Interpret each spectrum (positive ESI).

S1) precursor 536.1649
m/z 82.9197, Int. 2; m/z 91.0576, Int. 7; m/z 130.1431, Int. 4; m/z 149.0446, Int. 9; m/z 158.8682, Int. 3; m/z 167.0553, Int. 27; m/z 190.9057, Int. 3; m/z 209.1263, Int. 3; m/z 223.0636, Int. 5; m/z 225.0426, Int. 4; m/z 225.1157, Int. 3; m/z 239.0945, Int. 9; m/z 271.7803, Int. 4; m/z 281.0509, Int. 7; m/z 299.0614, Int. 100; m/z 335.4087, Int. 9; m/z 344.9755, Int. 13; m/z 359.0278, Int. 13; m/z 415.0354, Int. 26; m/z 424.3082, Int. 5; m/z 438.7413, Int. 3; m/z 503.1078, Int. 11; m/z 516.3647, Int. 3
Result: Reads as siloxane background ion. Confidence 0.95. Eluted at 0.2 min.

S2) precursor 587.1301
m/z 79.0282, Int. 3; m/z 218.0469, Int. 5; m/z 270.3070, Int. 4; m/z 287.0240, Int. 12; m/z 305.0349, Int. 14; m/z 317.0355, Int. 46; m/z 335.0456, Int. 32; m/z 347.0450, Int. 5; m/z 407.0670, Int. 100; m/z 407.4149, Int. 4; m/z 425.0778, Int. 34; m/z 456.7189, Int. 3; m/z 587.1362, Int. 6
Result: Candidate ion formulas, none certain: C30H23N2O11+ 0.11. Mass differences fit C6H10O5 to 425.0778, C6H12O6 to 407.0670. Eluted at 1.9 min.

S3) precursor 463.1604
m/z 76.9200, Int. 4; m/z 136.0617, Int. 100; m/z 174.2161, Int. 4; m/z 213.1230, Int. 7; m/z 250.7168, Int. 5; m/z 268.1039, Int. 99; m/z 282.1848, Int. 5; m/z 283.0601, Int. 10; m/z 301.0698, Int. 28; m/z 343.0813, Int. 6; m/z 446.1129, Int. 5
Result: Tentative composition C23H27O10+. Another ion of the same compound would help confirm this. Some main peaks are unassigned, so the spectrum may be mixed. Eluted at 1.9 min.

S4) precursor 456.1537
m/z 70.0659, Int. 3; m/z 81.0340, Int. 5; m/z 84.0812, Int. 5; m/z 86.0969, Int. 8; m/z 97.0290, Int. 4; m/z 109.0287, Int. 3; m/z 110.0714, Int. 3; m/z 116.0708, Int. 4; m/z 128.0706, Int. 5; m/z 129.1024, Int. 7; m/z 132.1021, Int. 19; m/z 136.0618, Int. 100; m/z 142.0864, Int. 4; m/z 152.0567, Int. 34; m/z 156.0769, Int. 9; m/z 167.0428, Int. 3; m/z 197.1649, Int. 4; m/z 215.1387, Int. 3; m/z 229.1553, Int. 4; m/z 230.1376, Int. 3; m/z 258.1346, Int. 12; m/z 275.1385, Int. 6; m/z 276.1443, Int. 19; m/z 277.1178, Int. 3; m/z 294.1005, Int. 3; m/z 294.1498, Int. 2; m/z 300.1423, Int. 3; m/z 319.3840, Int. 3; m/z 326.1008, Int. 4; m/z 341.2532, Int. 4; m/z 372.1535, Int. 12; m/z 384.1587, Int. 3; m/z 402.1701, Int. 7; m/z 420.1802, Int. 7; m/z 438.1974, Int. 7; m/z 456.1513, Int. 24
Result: By mass alone: 156.0769 C6H10N3O2+, 132.1021 C6H14NO2+, 129.1024 C6H13N2O+, 86.0969 C5H12N+, 84.0812 C5H10N+. Eluted at 1.9 min.

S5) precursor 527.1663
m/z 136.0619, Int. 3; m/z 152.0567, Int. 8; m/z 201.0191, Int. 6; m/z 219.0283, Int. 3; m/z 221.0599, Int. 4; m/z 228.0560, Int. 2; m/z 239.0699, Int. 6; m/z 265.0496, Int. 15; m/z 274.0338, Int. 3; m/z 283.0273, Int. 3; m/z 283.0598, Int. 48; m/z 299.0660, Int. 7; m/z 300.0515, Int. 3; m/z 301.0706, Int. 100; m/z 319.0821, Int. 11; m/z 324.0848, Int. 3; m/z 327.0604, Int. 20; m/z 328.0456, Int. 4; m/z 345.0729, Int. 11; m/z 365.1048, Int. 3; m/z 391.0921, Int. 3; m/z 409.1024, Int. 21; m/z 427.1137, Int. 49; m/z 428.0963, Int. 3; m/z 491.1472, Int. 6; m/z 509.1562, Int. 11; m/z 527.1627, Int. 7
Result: Candidate ion formulas, none certain: C26H27N2O10+ 0.53. Under C26H27N2O10+: assigned ions: 509.1562 C26H25N2O9+, 491.1472 C26H23N2O8+, 427.1137 C21H19N2O8+, 409.1024 C21H17N2O7+, 345.0729 C16H13N2O7+, 328.0456 C16H10NO7+, 327.0604 C16H11N2O6+, 319.0821 C16H15O7+, 301.0706 C16H13O6+, 299.0660 C15H11N2O5+, 283.0598 C16H11O5+, 265.0496 C16H9O4+, 239.0699 C15H11O3+, 221.0599 C15H9O2+. Mass differences fit H2O to 509.1562. Eluted at 1.9 min.

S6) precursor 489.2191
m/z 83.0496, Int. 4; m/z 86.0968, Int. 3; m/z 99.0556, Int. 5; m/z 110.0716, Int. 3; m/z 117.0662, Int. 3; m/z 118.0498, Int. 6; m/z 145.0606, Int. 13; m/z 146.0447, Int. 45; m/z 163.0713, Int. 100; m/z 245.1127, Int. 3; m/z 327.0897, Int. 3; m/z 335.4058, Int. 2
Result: Candidate ion formulas, none certain: C20H33N4O10+ 0.10. By mass alone: 145.0606 C5H9N2O3+, 118.0498 C4H8NO3+, 99.0556 C4H7N2O+. Eluted at 1.9 min.

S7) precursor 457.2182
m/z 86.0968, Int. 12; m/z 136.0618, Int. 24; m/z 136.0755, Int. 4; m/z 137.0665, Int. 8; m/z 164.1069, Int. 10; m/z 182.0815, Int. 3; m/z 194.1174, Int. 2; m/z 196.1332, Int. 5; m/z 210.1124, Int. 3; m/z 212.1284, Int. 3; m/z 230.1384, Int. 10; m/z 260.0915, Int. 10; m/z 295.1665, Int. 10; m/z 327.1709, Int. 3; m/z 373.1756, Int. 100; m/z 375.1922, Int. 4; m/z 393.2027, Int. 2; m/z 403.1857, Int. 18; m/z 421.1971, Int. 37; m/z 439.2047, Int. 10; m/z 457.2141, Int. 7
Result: Ion C21H33N2O9+, likely [M+H]+ of C21H32N2O9; structure open. Confidence 0.84. Eluted at 1.9 min.
Peak assignments: m/z 86.0968 C5H12N+ | m/z 164.1069 C10H14NO+ | m/z 196.1332 C11H18NO2+ | m/z 230.1384 C11H20NO4+ | m/z 295.1665 C15H23N2O4+ (C6H10O5 lost) | m/z 373.1756 C20H25N2O5+ (CH8O4 lost) | m/z 403.1857 C21H27N2O6+ (3 H2O lost) | m/z 421.1971 C21H29N2O7+ (2 H2O lost) | m/z 457.2141 C21H33N2O9+ precursor

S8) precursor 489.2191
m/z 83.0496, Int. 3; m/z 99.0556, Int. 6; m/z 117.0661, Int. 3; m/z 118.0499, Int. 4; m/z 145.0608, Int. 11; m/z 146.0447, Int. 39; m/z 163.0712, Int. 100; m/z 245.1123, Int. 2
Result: Candidate ion formulas, none certain: C20H33N4O10+ 0.25. By mass alone: 145.0608 C5H9N2O3+, 99.0556 C4H7N2O+. Eluted at 2.3 min.

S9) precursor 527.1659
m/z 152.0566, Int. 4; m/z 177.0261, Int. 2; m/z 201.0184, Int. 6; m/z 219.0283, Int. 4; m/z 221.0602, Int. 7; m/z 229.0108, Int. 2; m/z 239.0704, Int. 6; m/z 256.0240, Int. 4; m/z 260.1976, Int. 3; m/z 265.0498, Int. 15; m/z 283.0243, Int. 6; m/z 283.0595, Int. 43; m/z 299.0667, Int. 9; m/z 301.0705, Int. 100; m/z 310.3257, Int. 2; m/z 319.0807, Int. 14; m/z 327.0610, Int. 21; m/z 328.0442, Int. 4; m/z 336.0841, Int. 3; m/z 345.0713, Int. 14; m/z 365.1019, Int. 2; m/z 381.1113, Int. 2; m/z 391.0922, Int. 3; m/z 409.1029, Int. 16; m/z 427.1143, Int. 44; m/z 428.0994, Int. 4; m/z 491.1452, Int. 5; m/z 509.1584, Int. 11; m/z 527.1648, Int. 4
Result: Candidate ion formulas, none certain: C26H27N2O10+ 0.45. Eluted at 2.3 min.

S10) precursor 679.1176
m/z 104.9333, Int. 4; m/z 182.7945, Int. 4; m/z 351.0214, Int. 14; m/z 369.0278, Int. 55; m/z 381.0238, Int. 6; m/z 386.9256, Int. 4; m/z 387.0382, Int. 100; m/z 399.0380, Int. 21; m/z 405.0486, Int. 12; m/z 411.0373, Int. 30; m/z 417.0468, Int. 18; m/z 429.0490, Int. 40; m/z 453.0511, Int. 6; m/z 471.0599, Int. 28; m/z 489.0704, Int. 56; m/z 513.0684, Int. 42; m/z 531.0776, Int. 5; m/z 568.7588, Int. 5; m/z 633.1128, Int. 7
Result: Unassigned. Eluted at 4.0 min.

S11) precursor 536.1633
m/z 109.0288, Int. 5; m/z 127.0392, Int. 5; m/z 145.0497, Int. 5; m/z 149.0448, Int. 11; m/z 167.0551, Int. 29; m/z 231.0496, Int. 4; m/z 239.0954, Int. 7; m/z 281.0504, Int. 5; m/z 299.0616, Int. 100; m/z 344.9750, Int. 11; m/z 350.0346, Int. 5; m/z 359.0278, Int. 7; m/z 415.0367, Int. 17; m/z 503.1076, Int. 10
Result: Reads as siloxane background ion. Confidence 0.95. Eluted at 4.0 min.

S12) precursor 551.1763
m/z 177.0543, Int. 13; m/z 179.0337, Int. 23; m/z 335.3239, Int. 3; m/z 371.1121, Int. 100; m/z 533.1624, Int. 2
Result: Ion C26H31O13+, likely [M+H]+ of C26H30O13; structure open. Confidence 0.82. Eluted at 4.4 min.
Peak assignments: m/z 177.0543 C10H9O3+ | m/z 179.0337 C9H7O4+ | m/z 371.1121 C20H19O7+ (C6H12O6 lost)

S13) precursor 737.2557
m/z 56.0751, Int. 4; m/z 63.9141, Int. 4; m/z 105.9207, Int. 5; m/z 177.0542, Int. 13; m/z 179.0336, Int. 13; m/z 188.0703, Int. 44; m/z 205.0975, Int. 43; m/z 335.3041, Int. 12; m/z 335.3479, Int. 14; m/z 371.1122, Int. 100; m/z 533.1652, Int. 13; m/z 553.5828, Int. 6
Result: Candidate ion formulas, none certain: C37H41N2O14+ 0.13. Eluted at 4.6 min.

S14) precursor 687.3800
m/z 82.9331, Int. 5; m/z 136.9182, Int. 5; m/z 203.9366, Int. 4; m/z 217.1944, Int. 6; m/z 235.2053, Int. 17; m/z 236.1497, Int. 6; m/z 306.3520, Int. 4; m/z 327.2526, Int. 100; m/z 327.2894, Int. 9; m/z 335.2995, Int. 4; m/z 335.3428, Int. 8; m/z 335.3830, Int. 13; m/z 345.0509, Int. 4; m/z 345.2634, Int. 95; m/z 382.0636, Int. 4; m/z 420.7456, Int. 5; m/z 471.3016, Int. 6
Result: Candidate ion formulas, none certain: C44H51N2O5+ 0.11. Eluted at 4.9 min.

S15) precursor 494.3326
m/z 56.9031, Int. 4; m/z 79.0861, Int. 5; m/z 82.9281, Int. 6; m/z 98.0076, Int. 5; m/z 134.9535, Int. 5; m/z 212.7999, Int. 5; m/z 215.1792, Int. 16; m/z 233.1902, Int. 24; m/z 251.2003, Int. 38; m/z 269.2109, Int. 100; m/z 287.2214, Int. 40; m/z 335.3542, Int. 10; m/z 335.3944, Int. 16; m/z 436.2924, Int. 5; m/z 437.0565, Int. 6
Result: Tentatively the lipid HexCer 18:0;O3 (C24H47NO9, [M+H]+). This scan alone may not settle the call. Confidence 0.67. Eluted at 5.0 min.
Peak assignments: m/z 215.1792 C16H23+ | m/z 233.1902 C16H25O+ | m/z 251.2003 C16H27O2+ | m/z 269.2109 C16H29O3+ | m/z 287.2214 C16H31O4+ | m/z 436.2924 C21H42NO8+ (C3H6O lost)

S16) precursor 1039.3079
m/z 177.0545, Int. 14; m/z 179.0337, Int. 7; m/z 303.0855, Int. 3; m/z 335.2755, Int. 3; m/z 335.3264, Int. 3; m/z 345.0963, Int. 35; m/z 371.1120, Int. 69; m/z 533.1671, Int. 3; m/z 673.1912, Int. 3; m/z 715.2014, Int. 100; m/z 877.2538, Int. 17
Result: Ion C48H56NaO24+, likely [2M+Na]+ of C24H28O12; structure open. Another ion of the same compound would help confirm this. Confidence 0.77. Eluted at 5.1 min.
Peak assignments: m/z 177.0545 C10H9O3+ | m/z 179.0337 C9H7O4+ | m/z 715.2014 C36H36NaO14+ | m/z 877.2538 C42H46NaO19+ (C6H10O5 lost)

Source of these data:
Sample origin: Aloe vera
Mass spectrometer: Orbitrap Fusion
Sample: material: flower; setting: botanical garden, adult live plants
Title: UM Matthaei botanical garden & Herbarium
Keywords: Plant peptides
